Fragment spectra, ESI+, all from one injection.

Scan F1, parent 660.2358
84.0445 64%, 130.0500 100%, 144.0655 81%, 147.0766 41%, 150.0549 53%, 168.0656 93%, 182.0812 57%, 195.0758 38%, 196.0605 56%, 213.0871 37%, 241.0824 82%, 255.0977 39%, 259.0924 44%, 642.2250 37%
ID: Likely formula C26H37N5O15 ([M+H]+, ion C26H38N5O15+). Retention time: 2.0 min.
Peaks:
m/z 642.2250 C26H36N5O14+ (loss of H2O)
m/z 259.0924 C10H15N2O6+
m/z 255.0977 C11H15N2O5+
m/z 241.0824 C10H13N2O5+
m/z 213.0871 C9H13N2O4+
m/z 196.0605 C9H10NO4+
m/z 195.0758 C9H11N2O3+
m/z 182.0812 C9H12NO3+
m/z 168.0656 C8H10NO3+
m/z 150.0549 C8H8NO2+
m/z 147.0766 C5H11N2O3+
m/z 144.0655 C6H10NO3+
m/z 130.0500 C5H8NO3+
m/z 84.0445 C4H6NO+

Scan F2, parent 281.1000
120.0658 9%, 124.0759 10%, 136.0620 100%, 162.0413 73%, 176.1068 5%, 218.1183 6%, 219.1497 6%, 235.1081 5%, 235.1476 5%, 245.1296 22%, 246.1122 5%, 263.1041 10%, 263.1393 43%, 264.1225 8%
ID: Tentative composition C12H18NaO6+. Another ion of the same compound would help confirm this. Retention time: 2.4 min.

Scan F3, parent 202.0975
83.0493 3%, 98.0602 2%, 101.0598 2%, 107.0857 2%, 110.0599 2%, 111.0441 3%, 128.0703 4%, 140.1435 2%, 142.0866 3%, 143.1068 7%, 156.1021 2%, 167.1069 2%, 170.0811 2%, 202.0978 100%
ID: Small ions: 167.1069 C10H15O2+, 110.0599 C6H8NO+, 107.0857 C8H11+, 98.0602 C5H8NO+. No confident formula. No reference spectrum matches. Retention time: 3.2 min.

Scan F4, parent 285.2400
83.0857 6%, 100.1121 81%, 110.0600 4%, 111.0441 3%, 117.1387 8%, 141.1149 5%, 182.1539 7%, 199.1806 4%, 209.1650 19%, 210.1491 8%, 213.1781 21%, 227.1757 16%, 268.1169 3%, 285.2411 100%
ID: Small ions: 83.0857 C6H11+. No confident formula. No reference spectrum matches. Retention time: 3.5 min.

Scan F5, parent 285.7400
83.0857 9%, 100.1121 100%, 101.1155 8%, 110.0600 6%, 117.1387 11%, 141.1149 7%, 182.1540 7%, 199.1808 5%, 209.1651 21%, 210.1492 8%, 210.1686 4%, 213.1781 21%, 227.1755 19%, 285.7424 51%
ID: Small ions: 83.0857 C6H11+. No confident formula. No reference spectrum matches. Retention time: 3.5 min.

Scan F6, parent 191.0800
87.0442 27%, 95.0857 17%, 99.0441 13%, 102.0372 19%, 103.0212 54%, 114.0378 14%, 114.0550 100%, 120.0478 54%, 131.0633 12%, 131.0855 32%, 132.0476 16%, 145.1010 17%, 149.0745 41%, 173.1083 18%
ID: Small ions: 114.0550 C5H8NO2+, 99.0441 C5H7O2+, 95.0857 C7H11+, 87.0442 C4H7O2+. No confident formula. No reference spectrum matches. Retention time: 3.8 min.

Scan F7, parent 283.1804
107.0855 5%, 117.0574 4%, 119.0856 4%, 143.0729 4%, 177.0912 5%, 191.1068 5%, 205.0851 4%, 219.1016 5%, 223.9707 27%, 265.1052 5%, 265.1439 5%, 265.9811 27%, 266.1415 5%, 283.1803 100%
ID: Small ions: 119.0856 C9H11+, 107.0855 C8H11+. No confident formula. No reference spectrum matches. Retention time: 4.4 min.

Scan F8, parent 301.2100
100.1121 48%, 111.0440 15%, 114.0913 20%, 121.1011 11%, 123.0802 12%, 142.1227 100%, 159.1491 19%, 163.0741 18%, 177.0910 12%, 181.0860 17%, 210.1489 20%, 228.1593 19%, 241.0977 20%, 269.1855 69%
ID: Small ions: 159.1491 C8H19N2O+, 123.0802 C8H11O+, 100.1121 C6H14N+. No confident formula. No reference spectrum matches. Retention time: 4.9 min.

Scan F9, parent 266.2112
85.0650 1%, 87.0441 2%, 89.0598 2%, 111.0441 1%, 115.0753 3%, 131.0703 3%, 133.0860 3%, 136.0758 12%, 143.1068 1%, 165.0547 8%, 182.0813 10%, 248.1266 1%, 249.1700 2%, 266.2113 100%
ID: Tentative composition C16H28NO2+. This spectrum alone may not be enough to confirm it. Retention time: 4.9 min.

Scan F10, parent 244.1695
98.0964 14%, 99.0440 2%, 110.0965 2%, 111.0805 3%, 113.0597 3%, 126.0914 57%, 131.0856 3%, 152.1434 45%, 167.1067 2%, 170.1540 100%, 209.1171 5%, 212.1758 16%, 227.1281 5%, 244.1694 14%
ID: Tentative composition C16H22NO+. Retention time: 5.3 min.
Peaks:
m/z 244.1694 precursor
m/z 152.1434 C10H18N+ (loss of C6H4O)
m/z 126.0914 C7H12NO+ (loss of C9H10)
m/z 98.0964 C6H12N+ (loss of C10H10O)

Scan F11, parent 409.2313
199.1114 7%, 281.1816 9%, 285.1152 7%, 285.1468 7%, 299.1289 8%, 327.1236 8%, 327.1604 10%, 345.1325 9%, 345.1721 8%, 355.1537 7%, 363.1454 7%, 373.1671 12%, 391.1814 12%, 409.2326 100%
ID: Ion formula C19H34N2NaO6+; adduct and structure open. Another ion of the same compound would help confirm this. Retention time: 5.4 min.

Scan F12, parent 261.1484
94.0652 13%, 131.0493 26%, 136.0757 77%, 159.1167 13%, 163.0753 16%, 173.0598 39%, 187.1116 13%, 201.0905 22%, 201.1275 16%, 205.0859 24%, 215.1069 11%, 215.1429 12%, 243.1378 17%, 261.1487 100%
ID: Ion formula C16H21O3+; adduct and structure open. Retention time: 6.7 min.
Peaks:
m/z 261.1487 precursor
m/z 243.1378 C16H19O2+ (loss of H2O)
m/z 215.1429 C15H19O+ (loss of CH2O2)
m/z 215.1069 C14H15O2+ (loss of C2H6O)
m/z 205.0859 C12H13O3+ (loss of C4H8)
m/z 201.1275 C14H17O+ (loss of C2H4O2)
m/z 201.0905 C13H13O2+ (loss of C3H8O)
m/z 187.1116 C13H15O+ (loss of C3H6O2)
m/z 173.0598 C11H9O2+ (loss of C5H12O)
m/z 163.0753 C10H11O2+ (loss of C6H10O)
m/z 159.1167 C12H15+ (loss of C4H6O3)
m/z 131.0493 C9H7O+ (loss of C7H14O2)

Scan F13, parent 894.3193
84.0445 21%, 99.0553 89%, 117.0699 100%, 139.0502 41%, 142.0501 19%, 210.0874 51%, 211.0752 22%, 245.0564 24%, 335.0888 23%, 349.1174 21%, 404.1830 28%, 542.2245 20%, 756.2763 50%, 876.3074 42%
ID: Tentative composition C41H49ClN9O12+. Retention time: 7.0 min.
Peaks:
m/z 876.3074 C41H47ClN9O11+ (loss of H2O)
m/z 142.0501 C6H8NO3+
m/z 117.0699 C9H9+
m/z 99.0553 C4H7N2O+
m/z 84.0445 C4H6NO+
Possible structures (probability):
CN1CC(=O)NC(Cc2cn(C(N)=O)c3cc(Cl)ccc23)C(=O)NCC(=O)NCC(O)CC(=O)NC(C(O)C(O)CC=Cc2ccccc2)C(O)C(=O)NC2CC(=O)NC2=CC1=O as [M+H]+ 18%
Microsclerodermin C, CN1CC(=O)NC(Cc2cn(C(N)=O)c3cc(Cl)ccc23)C(=O)NCC(=O)NCC(O)CC(=O)NC(C(O)C(O)CC=Cc2ccccc2)C(O)C(=O)NC2CC(=O)NC2(O)CC1=O as [M+H-H2O]+ 4%
none of these 78%

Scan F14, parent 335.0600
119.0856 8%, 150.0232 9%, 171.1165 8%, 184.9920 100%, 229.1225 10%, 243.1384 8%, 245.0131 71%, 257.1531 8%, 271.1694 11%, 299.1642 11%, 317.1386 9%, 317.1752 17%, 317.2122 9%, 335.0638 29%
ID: Small ions: 119.0856 C9H11+. Tentative formulas, best first: C18H17Cl2O2+ (61% of fragment height). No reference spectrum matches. Retention time: 7.3 min.

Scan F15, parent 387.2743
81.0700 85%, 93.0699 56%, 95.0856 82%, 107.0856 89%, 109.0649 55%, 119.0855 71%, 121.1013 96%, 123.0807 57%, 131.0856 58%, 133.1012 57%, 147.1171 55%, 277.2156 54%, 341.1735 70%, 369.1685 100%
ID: Tentative composition C21H39O6+. Retention time: 7.4 min.
Peaks:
m/z 277.2156 C18H29O2+ (loss of C3H10O4)
m/z 147.1171 C11H15+
m/z 133.1012 C10H13+
m/z 131.0856 C10H11+
m/z 123.0807 C8H11O+
m/z 121.1013 C9H13+
m/z 119.0855 C9H11+
m/z 109.0649 C7H9O+
m/z 107.0856 C8H11+
m/z 95.0856 C7H11+
m/z 93.0699 C7H9+
m/z 81.0700 C6H9+

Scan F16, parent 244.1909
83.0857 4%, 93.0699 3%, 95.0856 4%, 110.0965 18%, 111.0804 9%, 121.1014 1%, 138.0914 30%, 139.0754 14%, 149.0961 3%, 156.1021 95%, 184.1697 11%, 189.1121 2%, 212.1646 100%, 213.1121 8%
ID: Likely formula C13H25NO3 ([M+H]+, ion C13H26NO3+). Likely class: Fatty Acyls. Retention time: 7.6 min.
Peaks:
m/z 212.1646 C12H22NO2+ (loss of CH4O)
m/z 184.1697 C11H22NO+ (loss of C2H4O2)
m/z 156.1021 C8H14NO2+ (loss of C5H12O)
m/z 111.0804 C7H11O+ (loss of C6H15NO2)
m/z 110.0965 C7H12N+ (loss of C6H14O3)
m/z 83.0857 C6H11+ (loss of C7H15NO3)
Possible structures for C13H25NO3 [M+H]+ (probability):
CCC(C)CNC(=O)CCCCCCC(=O)O (in silico) 8%
CC(C)CNC(=O)CCCCCCCC(=O)O (in silico) 3%
none of these 89%

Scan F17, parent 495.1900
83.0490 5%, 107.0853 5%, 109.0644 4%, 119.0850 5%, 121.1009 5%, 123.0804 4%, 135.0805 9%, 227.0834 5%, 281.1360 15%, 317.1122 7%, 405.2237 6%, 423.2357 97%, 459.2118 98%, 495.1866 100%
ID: Small ions: 135.0805 C9H11O+, 121.1009 C9H13+, 119.0850 C9H11+, 107.0853 C8H11+. No confident formula. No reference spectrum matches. Retention time: 8.3 min.

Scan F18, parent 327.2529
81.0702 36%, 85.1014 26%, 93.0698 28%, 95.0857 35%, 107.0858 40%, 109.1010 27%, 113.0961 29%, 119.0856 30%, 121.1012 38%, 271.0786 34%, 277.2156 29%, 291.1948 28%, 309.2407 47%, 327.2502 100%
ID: Likely formula C19H34O4 ([M+H]+, ion C19H35O4+). Retention time: 8.5 min.
Peaks:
m/z 327.2502 precursor
m/z 277.2156 C18H29O2+ (loss of CH6O2)
m/z 121.1012 C9H13+
m/z 119.0856 C9H11+
m/z 113.0961 C7H13O+
m/z 109.1010 C8H13+
m/z 107.0858 C8H11+
m/z 95.0857 C7H11+
m/z 93.0698 C7H9+
m/z 85.1014 C6H13+
m/z 81.0702 C6H9+

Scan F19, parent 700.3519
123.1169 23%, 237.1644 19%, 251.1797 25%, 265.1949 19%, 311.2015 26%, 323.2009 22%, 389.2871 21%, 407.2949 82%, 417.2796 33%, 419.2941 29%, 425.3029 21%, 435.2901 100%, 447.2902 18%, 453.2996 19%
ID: Small ions: 123.1169 C9H15+. Tentative formulas, best first: C38H54NO9S+ (95% of fragment height). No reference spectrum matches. Retention time: 9.2 min.

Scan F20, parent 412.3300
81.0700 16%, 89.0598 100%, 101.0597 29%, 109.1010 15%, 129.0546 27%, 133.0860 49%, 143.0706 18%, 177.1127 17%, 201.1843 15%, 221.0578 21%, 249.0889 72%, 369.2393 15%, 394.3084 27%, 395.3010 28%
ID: Small ions: 143.0706 C7H11O3+, 133.0860 C6H13O3+, 129.0546 C6H9O3+, 109.1010 C8H13+, 101.0597 C5H9O2+, 89.0598 C4H9O2+, 81.0700 C6H9+. No confident formula. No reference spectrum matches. Retention time: 9.6 min.

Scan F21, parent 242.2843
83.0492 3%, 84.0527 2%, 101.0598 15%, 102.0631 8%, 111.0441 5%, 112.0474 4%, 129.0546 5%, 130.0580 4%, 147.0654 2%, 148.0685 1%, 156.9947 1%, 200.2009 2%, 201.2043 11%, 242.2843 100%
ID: Tentative composition C16H36N+. Retention time: 10.1 min.

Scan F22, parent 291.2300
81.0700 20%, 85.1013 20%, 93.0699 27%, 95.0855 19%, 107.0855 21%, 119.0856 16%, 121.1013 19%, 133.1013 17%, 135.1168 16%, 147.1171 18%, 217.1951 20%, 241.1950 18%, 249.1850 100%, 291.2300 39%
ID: Tentative composition C17H32NaO2+. Retention time: 10.1 min.
Peaks:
m/z 291.2300 precursor
m/z 217.1951 C16H25+ (loss of CH7NaO2)
m/z 147.1171 C11H15+ (loss of C6H17NaO2)
m/z 135.1168 C10H15+ (loss of C7H17NaO2)
m/z 133.1013 C10H13+ (loss of C7H19NaO2)
m/z 121.1013 C9H13+ (loss of C8H19NaO2)
m/z 119.0856 C9H11+ (loss of C8H21NaO2)
m/z 107.0855 C8H11+ (loss of C9H21NaO2)
m/z 95.0855 C7H11+ (loss of C10H21NaO2)
m/z 93.0699 C7H9+ (loss of C10H23NaO2)
m/z 85.1013 C6H13+
m/z 81.0700 C6H9+

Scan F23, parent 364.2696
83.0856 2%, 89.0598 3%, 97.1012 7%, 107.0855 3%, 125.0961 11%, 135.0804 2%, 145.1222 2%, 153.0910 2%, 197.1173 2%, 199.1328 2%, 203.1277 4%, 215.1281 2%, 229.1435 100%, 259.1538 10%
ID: Likely formula C18H34O6 ([M+NH4]+, ion C18H38NO6+). Much of the strong signal is not assigned to this ion. Retention time: 10.3 min.

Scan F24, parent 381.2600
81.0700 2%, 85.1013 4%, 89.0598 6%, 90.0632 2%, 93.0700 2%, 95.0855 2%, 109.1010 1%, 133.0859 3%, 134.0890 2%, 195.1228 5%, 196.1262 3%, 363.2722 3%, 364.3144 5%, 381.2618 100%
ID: Tentative composition C20H38NaO5+. Another ion of the same compound would help confirm this. Retention time: 10.6 min.
Peaks:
m/z 381.2618 precursor
m/z 195.1228 C8H19O5+ (loss of C12H19Na)
m/z 109.1010 C8H13+
m/z 95.0855 C7H11+
m/z 93.0700 C7H9+
m/z 85.1013 C6H13+
m/z 81.0700 C6H9+

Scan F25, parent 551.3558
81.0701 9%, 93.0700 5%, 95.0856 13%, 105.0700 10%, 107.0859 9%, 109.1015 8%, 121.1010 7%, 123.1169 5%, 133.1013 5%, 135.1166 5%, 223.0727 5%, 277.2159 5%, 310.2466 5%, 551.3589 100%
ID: Small ions: 135.1166 C10H15+, 133.1013 C10H13+, 123.1169 C9H15+, 121.1010 C9H13+, 109.1015 C8H13+, 107.0859 C8H11+, 105.0700 C8H9+, 95.0856 C7H11+, 93.0700 C7H9+, 81.0701 C6H9+. Tentative formulas, best first: C29H52NaO8+ (95% of fragment height). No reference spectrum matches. Retention time: 11.0 min.

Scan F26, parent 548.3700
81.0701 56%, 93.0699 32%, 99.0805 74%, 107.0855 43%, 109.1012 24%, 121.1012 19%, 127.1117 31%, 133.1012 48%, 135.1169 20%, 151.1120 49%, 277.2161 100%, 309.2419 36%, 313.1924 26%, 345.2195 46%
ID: Small ions: 151.1120 C10H15O+, 135.1169 C10H15+, 133.1012 C10H13+, 127.1117 C8H15O+, 121.1012 C9H13+, 109.1012 C8H13+, 107.0855 C8H11+, 99.0805 C6H11O+, 93.0699 C7H9+, 81.0701 C6H9+. Tentative formulas, best first: C30H50N3O6+ (94% of fragment height); C28H55NO7P+ (100% of fragment height). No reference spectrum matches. Retention time: 11.1 min.

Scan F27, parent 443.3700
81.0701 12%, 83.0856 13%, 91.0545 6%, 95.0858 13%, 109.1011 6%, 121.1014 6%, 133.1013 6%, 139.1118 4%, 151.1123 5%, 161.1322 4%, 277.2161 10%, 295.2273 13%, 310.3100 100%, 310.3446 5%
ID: Small ions: 151.1123 C10H15O+, 133.1013 C10H13+, 121.1014 C9H13+, 109.1011 C8H13+, 95.0858 C7H11+, 91.0545 C7H7+, 83.0856 C6H11+, 81.0701 C6H9+. No confident formula. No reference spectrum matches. Retention time: 11.5 min.

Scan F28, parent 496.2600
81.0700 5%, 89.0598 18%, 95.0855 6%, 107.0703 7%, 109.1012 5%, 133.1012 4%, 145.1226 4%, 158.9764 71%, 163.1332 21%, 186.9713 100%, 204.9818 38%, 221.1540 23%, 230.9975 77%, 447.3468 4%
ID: Small ions: 163.1332 C8H19O3+, 107.0703 C4H11O3+, 95.0855 C7H11+, 89.0598 C4H9O2+. No confident formula. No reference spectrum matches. Retention time: 11.6 min.

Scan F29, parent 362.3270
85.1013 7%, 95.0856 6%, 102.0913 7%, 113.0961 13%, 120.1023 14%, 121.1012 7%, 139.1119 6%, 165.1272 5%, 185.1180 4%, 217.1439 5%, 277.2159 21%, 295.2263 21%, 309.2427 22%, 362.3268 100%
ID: Likely formula C20H44NO4 ([M]+, ion C20H44NO4+). Retention time: 13.2 min.
Peaks:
m/z 362.3268 precursor
m/z 185.1180 C10H17O3+ (loss of C10H27NO)
m/z 165.1272 C11H17O+ (loss of C9H27NO3)
m/z 139.1119 C9H15O+
m/z 121.1012 C9H13+
m/z 120.1023 C5H14NO2+
m/z 113.0961 C7H13O+
m/z 102.0913 C5H12NO+
m/z 95.0856 C7H11+
m/z 85.1013 C6H13+

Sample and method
Source given for the study: environmental samples
MS platform: Q Exactive
Preparation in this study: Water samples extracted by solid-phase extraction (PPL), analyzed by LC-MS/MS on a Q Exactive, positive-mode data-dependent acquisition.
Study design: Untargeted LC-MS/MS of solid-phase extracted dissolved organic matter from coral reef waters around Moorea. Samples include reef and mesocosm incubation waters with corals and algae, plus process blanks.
Extract: solid-phase extraction (PPL)
Material: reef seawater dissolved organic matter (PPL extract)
Setting: coral reef, Moorea
Study: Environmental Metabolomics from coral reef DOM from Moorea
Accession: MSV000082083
